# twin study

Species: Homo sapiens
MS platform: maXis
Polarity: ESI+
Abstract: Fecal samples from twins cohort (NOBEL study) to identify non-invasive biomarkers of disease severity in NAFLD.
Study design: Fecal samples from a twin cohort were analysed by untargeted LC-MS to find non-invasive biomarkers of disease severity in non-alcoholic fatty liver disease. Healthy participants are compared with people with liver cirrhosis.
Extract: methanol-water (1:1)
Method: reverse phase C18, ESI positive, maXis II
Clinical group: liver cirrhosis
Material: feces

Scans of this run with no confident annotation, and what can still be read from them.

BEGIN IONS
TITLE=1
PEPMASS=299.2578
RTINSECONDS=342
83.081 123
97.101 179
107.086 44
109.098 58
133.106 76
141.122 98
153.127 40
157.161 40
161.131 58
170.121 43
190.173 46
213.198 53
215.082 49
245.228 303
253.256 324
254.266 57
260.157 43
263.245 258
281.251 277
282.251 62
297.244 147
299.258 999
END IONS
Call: Composition C18H35O3+; not identified further.

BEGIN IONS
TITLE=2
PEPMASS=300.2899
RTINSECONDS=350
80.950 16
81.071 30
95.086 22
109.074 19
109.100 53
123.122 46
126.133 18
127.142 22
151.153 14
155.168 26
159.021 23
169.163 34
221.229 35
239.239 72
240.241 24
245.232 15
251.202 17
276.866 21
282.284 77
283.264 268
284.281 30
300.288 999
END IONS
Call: Composition C18H38NO2+; not identified further.

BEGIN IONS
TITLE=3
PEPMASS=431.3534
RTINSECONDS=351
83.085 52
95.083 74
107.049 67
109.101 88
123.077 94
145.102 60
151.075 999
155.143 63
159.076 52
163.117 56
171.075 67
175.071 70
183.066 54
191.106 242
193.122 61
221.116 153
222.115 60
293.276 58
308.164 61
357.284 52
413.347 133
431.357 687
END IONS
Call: Low-mass fragments fit 109.101 C8H13+, 107.049 C7H7O+, 83.085 C6H11+. Tentative formulas, best first: C25H51O3S+ (score 0.11, explains 46%).

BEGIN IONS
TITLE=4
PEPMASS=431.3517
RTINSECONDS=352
83.084 50 C6H11+
83.100 32
85.102 42
121.098 39
123.085 41
123.116 52 C9H15+
145.066 39
151.075 999 C9H11O2+
152.080 85
159.112 32
165.100 47
174.066 72
177.091 50 C11H13O2+
191.108 55
193.121 31
193.136 35
203.110 33
217.119 63
221.116 257 C13H17O3+
231.136 34
414.357 35
431.354 242 C28H47O3+ precursor
END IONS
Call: Best ion formula, uncertain: C28H47O3+. This scan alone may not settle the call.

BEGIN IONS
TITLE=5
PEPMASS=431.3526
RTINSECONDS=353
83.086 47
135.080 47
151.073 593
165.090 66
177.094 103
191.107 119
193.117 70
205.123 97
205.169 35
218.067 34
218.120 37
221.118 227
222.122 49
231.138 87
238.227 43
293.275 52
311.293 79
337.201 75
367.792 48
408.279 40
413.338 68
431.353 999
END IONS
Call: Low-mass fragments fit 165.090 C10H13O2+, 135.080 C9H11O+, 83.086 C6H11+.

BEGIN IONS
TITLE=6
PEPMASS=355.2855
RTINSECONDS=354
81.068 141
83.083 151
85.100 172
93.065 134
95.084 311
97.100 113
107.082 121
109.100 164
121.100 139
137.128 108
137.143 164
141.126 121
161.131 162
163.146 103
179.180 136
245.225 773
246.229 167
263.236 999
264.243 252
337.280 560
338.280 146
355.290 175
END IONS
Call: Composition C21H39O4+; not identified further. This scan alone may not settle the call.

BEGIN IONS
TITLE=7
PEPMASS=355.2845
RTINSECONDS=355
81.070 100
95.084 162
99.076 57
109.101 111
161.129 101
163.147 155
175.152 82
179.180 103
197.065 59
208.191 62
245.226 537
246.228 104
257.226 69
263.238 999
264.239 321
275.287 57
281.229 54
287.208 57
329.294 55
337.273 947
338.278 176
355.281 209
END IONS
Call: Composition C21H39O4+; not identified further.

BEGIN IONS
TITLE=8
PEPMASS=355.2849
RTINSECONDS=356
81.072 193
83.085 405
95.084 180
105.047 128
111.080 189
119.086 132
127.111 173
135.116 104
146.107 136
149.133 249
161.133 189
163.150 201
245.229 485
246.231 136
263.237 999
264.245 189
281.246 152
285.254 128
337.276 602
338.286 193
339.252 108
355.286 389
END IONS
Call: Best ion formula, uncertain: C21H39O4+.

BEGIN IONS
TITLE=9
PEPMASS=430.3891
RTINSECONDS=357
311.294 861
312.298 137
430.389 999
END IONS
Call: Composition C25H52NO4+; not identified further.

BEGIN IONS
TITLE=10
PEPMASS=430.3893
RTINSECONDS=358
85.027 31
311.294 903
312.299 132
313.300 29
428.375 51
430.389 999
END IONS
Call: Composition C25H52NO4+; not identified further.

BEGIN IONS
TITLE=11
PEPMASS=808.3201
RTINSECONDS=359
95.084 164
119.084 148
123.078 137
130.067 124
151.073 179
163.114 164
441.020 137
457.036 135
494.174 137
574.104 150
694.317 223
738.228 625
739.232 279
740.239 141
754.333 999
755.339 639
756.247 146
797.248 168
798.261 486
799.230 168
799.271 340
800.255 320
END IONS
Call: Unassigned.

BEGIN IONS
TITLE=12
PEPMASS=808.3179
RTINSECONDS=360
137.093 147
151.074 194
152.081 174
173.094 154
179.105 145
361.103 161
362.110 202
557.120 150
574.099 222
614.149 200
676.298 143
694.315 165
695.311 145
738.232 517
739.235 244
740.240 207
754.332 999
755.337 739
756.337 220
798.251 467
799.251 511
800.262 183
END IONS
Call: Low-mass fragments fit 152.081 C7H10N3O+.

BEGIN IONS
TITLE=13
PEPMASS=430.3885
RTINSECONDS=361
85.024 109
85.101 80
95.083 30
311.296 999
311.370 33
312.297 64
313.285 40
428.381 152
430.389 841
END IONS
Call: Composition C25H52NO4+; not identified further. This scan alone may not settle the call.

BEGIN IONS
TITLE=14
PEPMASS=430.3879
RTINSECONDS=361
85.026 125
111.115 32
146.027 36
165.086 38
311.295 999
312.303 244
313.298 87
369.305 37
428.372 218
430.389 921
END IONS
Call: Composition C25H52NO4+; not identified further. This scan alone may not settle the call.

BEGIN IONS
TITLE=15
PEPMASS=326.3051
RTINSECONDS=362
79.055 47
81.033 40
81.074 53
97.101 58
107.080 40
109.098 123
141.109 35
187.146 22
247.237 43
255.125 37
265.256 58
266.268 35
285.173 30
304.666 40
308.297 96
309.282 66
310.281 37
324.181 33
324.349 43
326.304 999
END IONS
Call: Composition C20H40NO2+; not identified further.
